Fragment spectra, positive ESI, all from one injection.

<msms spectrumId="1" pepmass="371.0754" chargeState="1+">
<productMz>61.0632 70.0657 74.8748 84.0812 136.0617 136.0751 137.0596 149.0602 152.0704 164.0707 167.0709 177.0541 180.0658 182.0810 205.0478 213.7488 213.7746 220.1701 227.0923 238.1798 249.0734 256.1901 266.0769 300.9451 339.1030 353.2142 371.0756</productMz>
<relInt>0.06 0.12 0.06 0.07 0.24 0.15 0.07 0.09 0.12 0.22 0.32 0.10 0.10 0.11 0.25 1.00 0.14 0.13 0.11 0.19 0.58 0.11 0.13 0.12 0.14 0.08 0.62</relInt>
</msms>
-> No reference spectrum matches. No confident formula. Fragments with one fitting formula: 84.0812 C5H10N+, 70.0657 C4H8N+. The spectrum may be mixed. tR 5.0 min. Energy setting: 40.

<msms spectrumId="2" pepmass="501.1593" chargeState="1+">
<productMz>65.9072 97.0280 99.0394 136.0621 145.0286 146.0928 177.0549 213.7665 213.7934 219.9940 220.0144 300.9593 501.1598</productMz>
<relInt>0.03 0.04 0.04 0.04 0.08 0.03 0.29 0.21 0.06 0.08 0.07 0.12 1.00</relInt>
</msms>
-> Ion formula C22H29O13+; adduct and structure open. A better scan would help confirm this. tR 5.0 min. Energy setting: 40.

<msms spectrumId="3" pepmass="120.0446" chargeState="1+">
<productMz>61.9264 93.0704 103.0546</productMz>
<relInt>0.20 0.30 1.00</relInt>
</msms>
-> Tentative composition C7H6NO+. The spectrum may be mixed. tR 5.0 min. Energy setting: 40.

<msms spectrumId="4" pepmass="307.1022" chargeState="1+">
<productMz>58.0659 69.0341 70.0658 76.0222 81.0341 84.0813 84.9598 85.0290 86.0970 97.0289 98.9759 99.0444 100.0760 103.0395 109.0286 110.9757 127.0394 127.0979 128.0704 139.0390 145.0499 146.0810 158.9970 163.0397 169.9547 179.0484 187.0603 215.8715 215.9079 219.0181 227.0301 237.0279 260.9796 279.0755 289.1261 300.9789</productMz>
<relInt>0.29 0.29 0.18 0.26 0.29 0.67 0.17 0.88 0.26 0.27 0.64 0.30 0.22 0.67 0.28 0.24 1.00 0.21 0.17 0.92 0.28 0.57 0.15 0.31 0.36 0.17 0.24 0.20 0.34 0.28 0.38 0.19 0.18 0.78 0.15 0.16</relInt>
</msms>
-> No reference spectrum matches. No confident formula. Mass differences fit C6H12O6 to 127.0394. Fragments with one fitting formula: 146.0810 C6H12NO3+, 127.0979 C5H11N4+, 127.0394 C6H7O3+, 109.0286 C6H5O2+, 103.0395 C4H7O3+, 100.0760 C5H10NO+, 99.0444 C5H7O2+, 97.0289 C5H5O2+, 86.0970 C5H12N+, 85.0290 C4H5O2+, 84.0813 C5H10N+, 81.0341 C5H5O+, 70.0658 C4H8N+, 69.0341 C4H5O+, 58.0659 C3H8N+. Often a marker: 86.0970 (leucine or isoleucine immonium), 84.0813 (lysine or pipecolate immonium), 70.0658 (proline immonium); isomers are possible. The spectrum may be mixed. tR 5.0 min. Energy setting: 40.

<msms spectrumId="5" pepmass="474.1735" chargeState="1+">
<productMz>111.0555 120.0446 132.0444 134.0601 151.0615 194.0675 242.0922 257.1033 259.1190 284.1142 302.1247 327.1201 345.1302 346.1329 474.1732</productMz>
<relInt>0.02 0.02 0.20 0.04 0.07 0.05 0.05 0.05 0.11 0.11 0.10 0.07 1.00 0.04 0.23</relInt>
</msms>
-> [M+H]+ of C20H23N7O7, probably Folinic acid, Nc1nc(=O)c2c([nH]1)NCC(CNc1ccc(C(=O)NC(CCC(=O)O)C(=O)O)cc1)N2C=O. Estimated probability 0.71. tR 5.0 min. Energy setting: 40.
Candidates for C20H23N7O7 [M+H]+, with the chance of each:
  Folinic acid, Nc1nc(=O)c2c([nH]1)NCC(CNc1ccc(C(=O)NC(CCC(=O)O)C(=O)O)cc1)N2C=O (71%)
  not listed (29%)
Annotated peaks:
  132.0444 C8H6NO+
  134.0601 C8H8NO+
  194.0675 C7H8N5O2+ (*C1CNc2[nH]c(N)nc(=O)c2N1C=O)
  242.0922 C13H12N3O2+
  345.1302 C15H17N6O4+
  474.1732 C20H24N7O7+ precursor

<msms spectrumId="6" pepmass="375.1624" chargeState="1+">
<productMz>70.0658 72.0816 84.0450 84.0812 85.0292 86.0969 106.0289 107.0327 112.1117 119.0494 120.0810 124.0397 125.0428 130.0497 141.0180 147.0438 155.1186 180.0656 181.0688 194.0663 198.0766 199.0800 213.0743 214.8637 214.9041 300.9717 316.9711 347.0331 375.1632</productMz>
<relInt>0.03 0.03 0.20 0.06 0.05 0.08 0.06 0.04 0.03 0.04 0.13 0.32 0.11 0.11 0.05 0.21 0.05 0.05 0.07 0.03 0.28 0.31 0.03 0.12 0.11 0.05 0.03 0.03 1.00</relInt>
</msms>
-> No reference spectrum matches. No confident formula. Fragments with one fitting formula: 155.1186 C8H15N2O+, 130.0497 C5H8NO3+, 124.0397 C6H6NO2+, 120.0810 C8H10N+, 112.1117 C7H14N+, 86.0969 C5H12N+, 85.0292 C4H5O2+, 84.0812 C5H10N+, 84.0450 C4H6NO+, 72.0816 C4H10N+, 70.0658 C4H8N+. Often a marker: 120.0810 (phenylalanine immonium), 86.0969 (leucine or isoleucine immonium), 84.0812 (lysine or pipecolate immonium); isomers are possible. The spectrum may be mixed. tR 5.0 min. Energy setting: 40.

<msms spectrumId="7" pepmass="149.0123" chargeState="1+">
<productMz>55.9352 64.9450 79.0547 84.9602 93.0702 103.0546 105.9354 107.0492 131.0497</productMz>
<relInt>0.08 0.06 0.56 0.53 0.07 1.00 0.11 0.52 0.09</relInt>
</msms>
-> Probably not a sample metabolite as such: calcium adduct ion, CaC3H9O4+. A better scan would help confirm this. Estimated probability 0.94. tR 5.0 min. Energy setting: 40.

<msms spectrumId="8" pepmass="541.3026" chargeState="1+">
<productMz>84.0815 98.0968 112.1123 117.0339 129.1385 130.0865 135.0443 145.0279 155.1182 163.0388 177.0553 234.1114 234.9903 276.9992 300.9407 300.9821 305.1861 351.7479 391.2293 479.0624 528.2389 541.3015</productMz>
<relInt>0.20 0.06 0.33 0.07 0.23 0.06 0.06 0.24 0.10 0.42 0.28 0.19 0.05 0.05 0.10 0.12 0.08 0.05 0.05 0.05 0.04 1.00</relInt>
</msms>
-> Tentatively COc1cc(C=CC(=O)N(CCCNCCCCNCCCN)C(=O)C=Cc2ccc(O)c(O)c2)ccc1O or a related isomer (C29H40N4O6, [M+H]+). Estimated probability 0.52. tR 5.0 min. Energy setting: 40.
Candidates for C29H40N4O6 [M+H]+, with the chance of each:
  COc1cc(C=CC(=O)N(CCCNCCCCNCCCN)C(=O)C=Cc2ccc(O)c(O)c2)ccc1O (35%)
  COc1cc(C=CC(=O)NCCCNCCCCNCCCNC(=O)C=Cc2ccc(O)c(O)c2)ccc1O (in silico) (4%)
  not listed (61%)
Annotated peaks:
  84.0815 C5H10N+
  98.0968 C6H12N+
  112.1123 C7H14N+
  117.0339 C8H5O+
  129.1385 C7H17N2+
  130.0865 C6H12NO2+
  135.0443 C8H7O2+
  145.0279 C9H5O2+
  155.1182 C8H15N2O+
  163.0388 C9H7O3+
  177.0553 C10H9O3+
  305.1861 C17H25N2O3+
  391.2293 C26H31O3+
  541.3015 C29H41N4O6+ precursor

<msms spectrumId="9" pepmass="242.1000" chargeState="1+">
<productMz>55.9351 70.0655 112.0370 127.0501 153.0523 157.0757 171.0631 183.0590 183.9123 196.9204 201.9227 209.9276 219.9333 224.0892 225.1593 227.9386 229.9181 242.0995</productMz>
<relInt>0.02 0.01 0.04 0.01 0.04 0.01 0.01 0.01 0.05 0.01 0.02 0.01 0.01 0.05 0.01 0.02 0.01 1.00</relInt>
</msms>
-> Ion formula C9H17NNaO5+; adduct and structure open. tR 5.0 min. Energy setting: 40.

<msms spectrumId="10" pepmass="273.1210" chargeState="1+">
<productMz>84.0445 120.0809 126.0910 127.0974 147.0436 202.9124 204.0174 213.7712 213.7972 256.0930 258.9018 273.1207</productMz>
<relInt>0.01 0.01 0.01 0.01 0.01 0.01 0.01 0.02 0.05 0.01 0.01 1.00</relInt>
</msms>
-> Tentative composition C13H18N2NaO3+. A better scan would help confirm this. tR 5.0 min. Energy setting: 40.

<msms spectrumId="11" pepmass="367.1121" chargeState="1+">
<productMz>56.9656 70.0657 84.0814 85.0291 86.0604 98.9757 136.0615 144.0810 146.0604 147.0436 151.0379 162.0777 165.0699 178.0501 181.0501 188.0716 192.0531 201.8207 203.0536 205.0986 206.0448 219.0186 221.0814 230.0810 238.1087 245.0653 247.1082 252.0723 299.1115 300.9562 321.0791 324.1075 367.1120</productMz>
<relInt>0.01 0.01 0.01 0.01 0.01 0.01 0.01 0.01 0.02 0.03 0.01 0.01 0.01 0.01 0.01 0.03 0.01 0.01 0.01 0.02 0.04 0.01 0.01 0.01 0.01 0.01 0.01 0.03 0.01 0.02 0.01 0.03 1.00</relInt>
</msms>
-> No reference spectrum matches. No confident formula. Mass differences fit HNCO to 324.1075. Fragments with one fitting formula: 162.0777 C7H8N5+, 144.0810 C10H10N+, 86.0604 C4H8NO+, 85.0291 C4H5O2+, 84.0814 C5H10N+, 70.0657 C4H8N+. Often a marker: 84.0814 (lysine or pipecolate immonium), 70.0657 (proline immonium); isomers are possible. tR 5.0 min. Energy setting: 40.

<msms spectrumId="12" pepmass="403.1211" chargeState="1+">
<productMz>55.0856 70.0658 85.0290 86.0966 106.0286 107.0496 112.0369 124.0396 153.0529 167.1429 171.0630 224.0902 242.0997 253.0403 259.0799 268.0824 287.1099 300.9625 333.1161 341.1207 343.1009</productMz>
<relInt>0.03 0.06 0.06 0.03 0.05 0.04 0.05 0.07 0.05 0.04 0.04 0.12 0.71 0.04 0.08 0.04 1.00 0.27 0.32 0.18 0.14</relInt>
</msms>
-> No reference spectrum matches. No confident formula. Mass differences fit C2H4O2 to 343.1009. Fragments with one fitting formula: 124.0396 C6H6NO2+, 85.0290 C4H5O2+, 70.0658 C4H8N+. tR 5.0 min. Energy setting: 40.

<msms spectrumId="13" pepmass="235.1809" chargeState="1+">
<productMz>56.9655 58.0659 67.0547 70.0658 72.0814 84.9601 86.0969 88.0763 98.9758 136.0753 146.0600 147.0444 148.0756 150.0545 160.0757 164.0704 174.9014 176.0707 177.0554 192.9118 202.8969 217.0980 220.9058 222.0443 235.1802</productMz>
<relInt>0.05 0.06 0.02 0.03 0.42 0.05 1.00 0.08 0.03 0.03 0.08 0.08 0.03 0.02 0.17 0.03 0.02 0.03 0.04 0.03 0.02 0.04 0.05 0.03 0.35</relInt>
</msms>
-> C14H23N2O+; most likely C14H22N2O as [M+H]+. No structure assigned. Estimated probability 0.86. The spectrum may be mixed. tR 5.0 min. Energy setting: 40.
Annotated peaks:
  58.0659 C3H8N+
  72.0814 C4H10N+
  86.0969 C5H12N+
  88.0763 C4H10NO+
  235.1802 C14H23N2O+ precursor

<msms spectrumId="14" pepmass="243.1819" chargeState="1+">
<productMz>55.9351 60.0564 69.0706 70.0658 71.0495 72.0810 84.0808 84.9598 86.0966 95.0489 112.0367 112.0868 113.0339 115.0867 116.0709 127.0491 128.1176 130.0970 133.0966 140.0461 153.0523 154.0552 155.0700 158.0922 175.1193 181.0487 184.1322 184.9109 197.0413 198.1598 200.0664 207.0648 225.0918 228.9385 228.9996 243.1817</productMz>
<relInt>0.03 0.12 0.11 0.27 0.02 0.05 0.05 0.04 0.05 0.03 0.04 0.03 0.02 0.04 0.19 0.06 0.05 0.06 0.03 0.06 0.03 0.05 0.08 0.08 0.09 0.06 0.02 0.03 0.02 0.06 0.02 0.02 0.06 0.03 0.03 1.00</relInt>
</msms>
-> Tentatively CC(C)=CCN=C(N)NCCCC(N)C(=O)O (C11H22N4O2, [M+H]+). Likely class: Carboxylic acids and derivatives. Estimated probability 0.56. The spectrum may be mixed. tR 5.0 min. Energy setting: 40.
Candidates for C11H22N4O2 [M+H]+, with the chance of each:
  CC(C)=CCN=C(N)NCCCC(N)C(=O)O (56%)
  not listed (44%)
Annotated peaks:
  69.0706 C5H9+
  70.0658 C4H8N+
  71.0495 C4H7O+
  72.0810 C4H10N+
  84.0808 C5H10N+
  86.0966 C5H12N+
  95.0489 C6H7O+
  112.0868 C5H10N3+
  113.0339 C4H5N2O2+
  115.0867 C5H11N2O+
  116.0709 C5H10NO2+
  128.1176 C6H14N3+
  130.0970 C5H12N3O+
  133.0966 C5H13N2O2+
  155.0700 C6H9N3O2+•
  158.0922 C6H12N3O2+ (loss of C5H11N)
  175.1193 C6H15N4O2+ (loss of C5H8)
  198.1598 C10H20N3O+ (loss of CH3NO)
  243.1817 C11H23N4O2+ precursor

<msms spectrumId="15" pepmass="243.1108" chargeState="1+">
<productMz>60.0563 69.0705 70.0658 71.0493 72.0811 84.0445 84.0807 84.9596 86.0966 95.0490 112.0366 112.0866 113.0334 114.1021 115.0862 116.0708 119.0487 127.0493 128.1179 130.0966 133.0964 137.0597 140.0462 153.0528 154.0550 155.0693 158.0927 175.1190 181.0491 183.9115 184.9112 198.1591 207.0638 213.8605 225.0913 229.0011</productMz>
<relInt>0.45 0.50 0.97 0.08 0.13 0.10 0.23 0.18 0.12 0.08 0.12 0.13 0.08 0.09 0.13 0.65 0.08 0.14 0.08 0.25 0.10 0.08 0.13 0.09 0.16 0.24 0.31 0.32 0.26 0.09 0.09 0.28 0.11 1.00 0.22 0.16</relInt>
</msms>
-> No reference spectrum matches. No confident formula. Fragments with one fitting formula: 158.0927 C6H12N3O2+, 128.1179 C6H14N3+, 116.0708 C5H10NO2+, 115.0862 C5H11N2O+, 114.1021 C5H12N3+, 112.0866 C5H10N3+, 86.0966 C5H12N+, 84.0807 C5H10N+, 84.0445 C4H6NO+, 72.0811 C4H10N+, 71.0493 C4H7O+, 70.0658 C4H8N+, 69.0705 C5H9+. Often a marker: 84.0807 (lysine or pipecolate immonium), 70.0658 (proline immonium); isomers are possible. The spectrum may be mixed. tR 5.0 min. Energy setting: 40.

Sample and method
Sample origin: Triticum aestivum
Instrument: Thermo Q Exactive HF-X Orbitrap
Strain: Zhengmai 7698
Method: positive polarity, C18
Extract: 80% methanol
Material: grain
Sample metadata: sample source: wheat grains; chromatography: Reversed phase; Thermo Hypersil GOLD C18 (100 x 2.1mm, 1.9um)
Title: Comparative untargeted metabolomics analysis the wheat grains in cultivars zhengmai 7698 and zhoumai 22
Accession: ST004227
